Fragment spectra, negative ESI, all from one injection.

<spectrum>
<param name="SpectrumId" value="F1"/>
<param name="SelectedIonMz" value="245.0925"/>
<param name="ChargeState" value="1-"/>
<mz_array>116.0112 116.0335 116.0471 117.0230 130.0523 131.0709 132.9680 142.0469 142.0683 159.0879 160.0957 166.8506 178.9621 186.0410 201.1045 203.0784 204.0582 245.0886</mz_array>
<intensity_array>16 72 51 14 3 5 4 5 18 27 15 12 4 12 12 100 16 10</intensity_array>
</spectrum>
Composition C13H13N2O3-; not identified further. Some main peaks are unassigned, so the spectrum may be mixed. It comes off at 17.0 min. Energy setting: 17.

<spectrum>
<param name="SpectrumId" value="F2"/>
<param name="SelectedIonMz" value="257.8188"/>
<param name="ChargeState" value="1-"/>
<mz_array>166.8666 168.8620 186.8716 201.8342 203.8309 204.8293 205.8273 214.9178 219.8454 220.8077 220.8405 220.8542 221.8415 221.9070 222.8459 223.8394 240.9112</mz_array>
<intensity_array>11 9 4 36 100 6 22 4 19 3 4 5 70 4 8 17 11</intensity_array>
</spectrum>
Likely inorganic or metal-containing ion. Estimated probability 0.80. It comes off at 16.7 min. Energy setting: 18.

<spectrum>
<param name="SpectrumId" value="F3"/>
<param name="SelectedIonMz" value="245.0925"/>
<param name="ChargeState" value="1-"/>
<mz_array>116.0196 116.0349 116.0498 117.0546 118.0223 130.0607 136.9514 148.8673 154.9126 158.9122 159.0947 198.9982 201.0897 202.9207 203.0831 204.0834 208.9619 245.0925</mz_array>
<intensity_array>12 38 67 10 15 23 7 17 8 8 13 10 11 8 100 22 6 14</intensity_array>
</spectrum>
Composition C13H13N2O3-; not identified further. It comes off at 19.8 min. Energy setting: 17.

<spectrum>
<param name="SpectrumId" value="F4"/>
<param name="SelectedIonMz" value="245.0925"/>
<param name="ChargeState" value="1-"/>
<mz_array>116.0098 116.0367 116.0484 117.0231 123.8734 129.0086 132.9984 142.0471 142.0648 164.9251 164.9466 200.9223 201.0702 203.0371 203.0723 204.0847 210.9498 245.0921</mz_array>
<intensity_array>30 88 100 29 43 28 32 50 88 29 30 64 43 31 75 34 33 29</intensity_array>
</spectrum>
Best ion formula, uncertain: C13H13N2O3-. A better scan would help confirm this. Some main peaks are unassigned, so the spectrum may be mixed. It comes off at 21.2 min. Energy setting: 17.

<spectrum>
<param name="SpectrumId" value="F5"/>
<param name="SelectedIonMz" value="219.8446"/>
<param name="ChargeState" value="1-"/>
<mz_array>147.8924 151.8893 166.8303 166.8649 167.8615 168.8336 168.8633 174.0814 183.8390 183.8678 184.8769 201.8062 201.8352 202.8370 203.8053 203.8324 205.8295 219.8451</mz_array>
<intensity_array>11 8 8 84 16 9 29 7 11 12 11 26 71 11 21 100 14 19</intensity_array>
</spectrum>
Likely inorganic or metal-containing ion. Estimated probability 0.80. It comes off at 18.1 min. Energy setting: 15.

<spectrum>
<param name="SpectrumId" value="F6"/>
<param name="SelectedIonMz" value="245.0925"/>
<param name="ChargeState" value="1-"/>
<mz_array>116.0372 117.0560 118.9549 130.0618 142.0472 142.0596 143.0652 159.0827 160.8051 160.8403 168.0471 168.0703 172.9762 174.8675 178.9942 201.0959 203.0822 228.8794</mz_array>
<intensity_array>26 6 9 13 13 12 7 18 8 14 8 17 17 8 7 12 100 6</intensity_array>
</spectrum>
Likely formula C13H14N2O3 ([M-H]-, ion C13H13N2O3-). A better scan would help confirm this. Estimated probability 0.89. It comes off at 20.4 min. Energy setting: 17.
Peak assignments: 116.0372: C7H4N2-•; 203.0822: C11H11N2O2- (loss of C2H2O)
Chance of each structure for C13H14N2O3 [M-H]-: 0.21 N-Acetyltryptophan, CC(=O)NC(Cc1c[nH]c2ccccc12)C(=O)O; 0.79 something else

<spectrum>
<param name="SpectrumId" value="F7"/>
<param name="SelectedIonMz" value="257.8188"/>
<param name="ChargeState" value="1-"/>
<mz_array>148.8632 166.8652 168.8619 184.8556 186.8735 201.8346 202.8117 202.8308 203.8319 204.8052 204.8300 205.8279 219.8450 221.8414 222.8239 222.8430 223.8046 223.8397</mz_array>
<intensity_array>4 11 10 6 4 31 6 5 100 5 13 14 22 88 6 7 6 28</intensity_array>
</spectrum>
Likely inorganic or metal-containing ion. Estimated probability 0.80. It comes off at 18.5 min. Energy setting: 18.

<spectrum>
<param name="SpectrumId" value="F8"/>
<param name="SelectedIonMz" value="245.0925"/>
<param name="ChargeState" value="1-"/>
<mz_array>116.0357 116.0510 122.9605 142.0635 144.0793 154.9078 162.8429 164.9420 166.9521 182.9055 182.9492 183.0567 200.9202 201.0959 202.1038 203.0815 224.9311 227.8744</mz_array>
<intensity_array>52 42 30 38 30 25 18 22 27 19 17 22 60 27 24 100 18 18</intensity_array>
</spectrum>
Best ion formula, uncertain: C13H13N2O3-. A better scan would help confirm this. Some main peaks are unassigned, so the spectrum may be mixed. It comes off at 18.4 min. Energy setting: 17.

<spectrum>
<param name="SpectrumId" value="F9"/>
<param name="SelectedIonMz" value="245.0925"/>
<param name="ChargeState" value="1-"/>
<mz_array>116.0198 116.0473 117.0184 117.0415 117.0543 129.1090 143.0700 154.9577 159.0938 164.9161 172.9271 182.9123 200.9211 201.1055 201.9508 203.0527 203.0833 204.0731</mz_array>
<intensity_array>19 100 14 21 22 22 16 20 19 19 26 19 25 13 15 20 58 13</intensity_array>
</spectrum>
Best ion formula, uncertain: C13H13N2O3-. A better scan would help confirm this. It comes off at 19.0 min. Energy setting: 17.

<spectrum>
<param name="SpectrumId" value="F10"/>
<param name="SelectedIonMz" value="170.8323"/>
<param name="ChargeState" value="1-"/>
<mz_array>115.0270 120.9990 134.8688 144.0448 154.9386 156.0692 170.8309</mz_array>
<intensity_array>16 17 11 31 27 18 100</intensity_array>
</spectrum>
Likely inorganic or metal-containing ion. A better scan would help confirm this. Estimated probability 0.78. It comes off at 16.8 min. Energy setting: 11.2.

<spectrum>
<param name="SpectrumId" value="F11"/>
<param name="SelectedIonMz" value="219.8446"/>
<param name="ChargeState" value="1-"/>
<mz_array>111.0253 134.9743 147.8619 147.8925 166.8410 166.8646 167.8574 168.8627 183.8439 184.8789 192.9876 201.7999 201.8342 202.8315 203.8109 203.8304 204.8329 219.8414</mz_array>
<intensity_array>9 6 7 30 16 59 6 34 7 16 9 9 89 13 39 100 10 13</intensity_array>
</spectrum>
Likely inorganic or metal-containing ion. Estimated probability 0.80. It comes off at 16.8 min. Energy setting: 15.

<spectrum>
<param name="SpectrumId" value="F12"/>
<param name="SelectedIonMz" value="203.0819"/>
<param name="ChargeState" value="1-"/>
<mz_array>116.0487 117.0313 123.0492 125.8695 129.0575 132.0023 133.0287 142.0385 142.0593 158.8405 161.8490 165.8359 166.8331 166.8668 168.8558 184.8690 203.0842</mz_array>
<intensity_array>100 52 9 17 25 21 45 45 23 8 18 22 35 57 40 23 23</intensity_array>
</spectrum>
Composition C11H11N2O2-; not identified further. A better scan would help confirm this. Some main peaks are unassigned, so the spectrum may be mixed. It comes off at 16.9 min. Energy setting: 14.

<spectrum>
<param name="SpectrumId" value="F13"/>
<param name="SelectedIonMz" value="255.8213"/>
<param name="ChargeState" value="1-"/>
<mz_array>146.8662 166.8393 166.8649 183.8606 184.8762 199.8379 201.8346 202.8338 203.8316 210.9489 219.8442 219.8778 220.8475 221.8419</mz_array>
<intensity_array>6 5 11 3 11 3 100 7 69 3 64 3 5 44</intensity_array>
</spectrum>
Likely inorganic or metal-containing ion. Estimated probability 0.80. It comes off at 18.6 min. Energy setting: 18.

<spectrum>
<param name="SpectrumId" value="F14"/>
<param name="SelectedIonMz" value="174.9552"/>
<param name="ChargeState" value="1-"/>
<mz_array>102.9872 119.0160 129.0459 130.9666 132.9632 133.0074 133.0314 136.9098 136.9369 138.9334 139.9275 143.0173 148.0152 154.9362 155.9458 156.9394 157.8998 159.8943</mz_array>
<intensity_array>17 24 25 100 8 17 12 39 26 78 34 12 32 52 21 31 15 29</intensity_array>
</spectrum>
Likely formula CH6O6P2 ([M-H]-, ion CH5O6P2-). It comes off at 16.5 min. Energy setting: 12.

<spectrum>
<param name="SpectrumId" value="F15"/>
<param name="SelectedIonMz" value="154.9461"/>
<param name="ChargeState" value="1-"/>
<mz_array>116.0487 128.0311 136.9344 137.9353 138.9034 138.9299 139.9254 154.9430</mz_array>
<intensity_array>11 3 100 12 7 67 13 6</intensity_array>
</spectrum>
Precursor loses H2O to 136.9344. It comes off at 16.2 min. Energy setting: 10.

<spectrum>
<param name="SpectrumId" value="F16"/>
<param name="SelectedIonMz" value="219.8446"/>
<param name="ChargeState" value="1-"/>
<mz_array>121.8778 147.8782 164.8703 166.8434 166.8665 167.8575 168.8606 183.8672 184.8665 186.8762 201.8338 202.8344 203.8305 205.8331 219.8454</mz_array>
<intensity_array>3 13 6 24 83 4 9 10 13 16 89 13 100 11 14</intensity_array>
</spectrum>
Likely inorganic or metal-containing ion. Estimated probability 0.80. It comes off at 17.5 min. Energy setting: 15.

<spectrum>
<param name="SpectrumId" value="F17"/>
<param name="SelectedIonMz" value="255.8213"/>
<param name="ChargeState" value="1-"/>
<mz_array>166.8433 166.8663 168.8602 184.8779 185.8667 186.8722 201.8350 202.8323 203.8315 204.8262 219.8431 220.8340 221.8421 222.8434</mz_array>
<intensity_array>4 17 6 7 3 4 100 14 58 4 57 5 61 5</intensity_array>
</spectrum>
Likely inorganic or metal-containing ion. Estimated probability 0.80. It comes off at 17.4 min. Energy setting: 18.

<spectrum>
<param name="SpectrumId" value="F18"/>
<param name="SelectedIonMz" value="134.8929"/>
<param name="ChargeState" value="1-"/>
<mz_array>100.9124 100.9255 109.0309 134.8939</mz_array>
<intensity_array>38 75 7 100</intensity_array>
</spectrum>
Likely inorganic or metal-containing ion. A better scan would help confirm this. Estimated probability 0.78. It comes off at 16.4 min. Energy setting: 8.

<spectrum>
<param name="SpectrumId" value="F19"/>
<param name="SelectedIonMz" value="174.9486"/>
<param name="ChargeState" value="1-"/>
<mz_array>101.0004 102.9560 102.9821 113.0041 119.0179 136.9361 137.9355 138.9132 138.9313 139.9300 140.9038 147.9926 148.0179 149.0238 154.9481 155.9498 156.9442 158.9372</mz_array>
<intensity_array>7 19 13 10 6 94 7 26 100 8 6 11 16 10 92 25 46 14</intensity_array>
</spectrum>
Likely inorganic or metal-containing ion. A better scan would help confirm this. Estimated probability 0.78. It comes off at 16.2 min. Energy setting: 12.

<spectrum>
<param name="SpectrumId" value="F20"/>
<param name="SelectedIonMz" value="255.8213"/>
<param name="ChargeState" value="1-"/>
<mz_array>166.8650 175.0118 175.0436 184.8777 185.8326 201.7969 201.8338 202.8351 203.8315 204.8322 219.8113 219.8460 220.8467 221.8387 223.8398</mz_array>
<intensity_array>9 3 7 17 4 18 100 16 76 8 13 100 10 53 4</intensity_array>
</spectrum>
Likely inorganic or metal-containing ion. Estimated probability 0.80. It comes off at 17.0 min. Energy setting: 18.

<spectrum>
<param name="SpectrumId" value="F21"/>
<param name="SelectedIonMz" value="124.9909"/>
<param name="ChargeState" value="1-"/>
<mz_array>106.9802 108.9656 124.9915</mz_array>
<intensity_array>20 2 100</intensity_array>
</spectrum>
[M-H]- of C2H6O4S; best candidate, uncertain: Isethionic acid, O=S(=O)(O)CCO. A better scan would help confirm this. Estimated probability 0.68. It comes off at 16.3 min. Energy setting: 8.
Peak assignments: 106.9802: C2H3O3S- (loss of H2O); 124.9915: C2H5O4S- precursor
Chance of each structure for C2H6O4S [M-H]-: 0.68 Isethionic acid, O=S(=O)(O)CCO; 0.32 something else

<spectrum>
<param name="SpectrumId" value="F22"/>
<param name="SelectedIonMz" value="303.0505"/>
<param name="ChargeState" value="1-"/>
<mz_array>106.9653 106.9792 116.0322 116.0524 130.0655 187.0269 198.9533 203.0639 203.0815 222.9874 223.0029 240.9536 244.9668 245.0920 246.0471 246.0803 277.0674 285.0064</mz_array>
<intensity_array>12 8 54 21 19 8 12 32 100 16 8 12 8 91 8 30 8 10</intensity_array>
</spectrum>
Best ion formula, uncertain: C13H13ClN2NaO3-. Another ion of the same compound would help confirm this. Estimated probability 0.71. It comes off at 16.1 min. Energy setting: 22.
Peak assignments: 116.0322: C2H7NNaO3-; 130.0655: C9H8N-; 203.0815: C11H11N2O2- (loss of C2H2ClNaO); 222.9874: C7H5ClN2NaO3- (loss of C6H8); 245.0920: C13H13N2O3- (loss of ClNa)

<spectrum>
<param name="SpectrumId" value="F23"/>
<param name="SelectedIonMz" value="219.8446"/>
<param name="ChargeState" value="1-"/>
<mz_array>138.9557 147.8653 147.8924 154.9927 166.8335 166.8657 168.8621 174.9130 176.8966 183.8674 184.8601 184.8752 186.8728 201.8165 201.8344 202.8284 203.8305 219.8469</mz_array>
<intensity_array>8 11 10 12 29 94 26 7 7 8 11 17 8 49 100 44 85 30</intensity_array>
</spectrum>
Likely inorganic or metal-containing ion. Estimated probability 0.80. It comes off at 18.9 min. Energy setting: 15.

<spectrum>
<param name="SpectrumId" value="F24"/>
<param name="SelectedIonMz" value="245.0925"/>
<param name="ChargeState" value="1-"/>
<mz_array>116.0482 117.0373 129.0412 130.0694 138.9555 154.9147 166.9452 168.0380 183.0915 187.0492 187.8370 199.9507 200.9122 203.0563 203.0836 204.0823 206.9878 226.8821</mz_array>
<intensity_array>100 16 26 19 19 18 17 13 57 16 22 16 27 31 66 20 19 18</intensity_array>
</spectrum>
Composition C13H13N2O3-; not identified further. A better scan would help confirm this. It comes off at 17.8 min. Energy setting: 17.

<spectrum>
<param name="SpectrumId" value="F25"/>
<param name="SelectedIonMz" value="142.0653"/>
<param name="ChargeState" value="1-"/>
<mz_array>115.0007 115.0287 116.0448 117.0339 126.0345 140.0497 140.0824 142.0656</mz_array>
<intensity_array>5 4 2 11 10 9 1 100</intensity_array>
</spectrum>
Likely formula C10H9N ([M-H]-, ion C10H8N-). It comes off at 16.1 min. Energy setting: 8.9.

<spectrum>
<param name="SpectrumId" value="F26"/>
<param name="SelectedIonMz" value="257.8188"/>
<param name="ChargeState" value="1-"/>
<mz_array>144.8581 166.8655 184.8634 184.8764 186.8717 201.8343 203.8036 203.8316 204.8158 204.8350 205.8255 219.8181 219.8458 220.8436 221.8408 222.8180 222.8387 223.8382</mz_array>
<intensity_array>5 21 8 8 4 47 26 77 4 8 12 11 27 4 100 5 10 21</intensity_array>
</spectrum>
Likely inorganic or metal-containing ion. Estimated probability 0.80. It comes off at 18.9 min. Energy setting: 18.

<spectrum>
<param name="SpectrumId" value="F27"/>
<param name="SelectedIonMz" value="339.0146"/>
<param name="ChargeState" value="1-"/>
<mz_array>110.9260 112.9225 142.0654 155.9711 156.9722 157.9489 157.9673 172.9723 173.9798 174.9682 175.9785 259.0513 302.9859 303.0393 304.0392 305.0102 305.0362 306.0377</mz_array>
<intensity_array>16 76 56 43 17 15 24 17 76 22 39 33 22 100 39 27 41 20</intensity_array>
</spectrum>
Precursor loses HCl to 303.0393. It comes off at 16.6 min. Energy setting: 25.

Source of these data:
Source: Homo sapiens
Mass spectrometer: Agilent 6550 QTOF
Sample: material: follicular fluid; clinical group: unexplained infertility; method: HILIC negative mode; sample source: Follicular fluid; fertility status: UI
Study: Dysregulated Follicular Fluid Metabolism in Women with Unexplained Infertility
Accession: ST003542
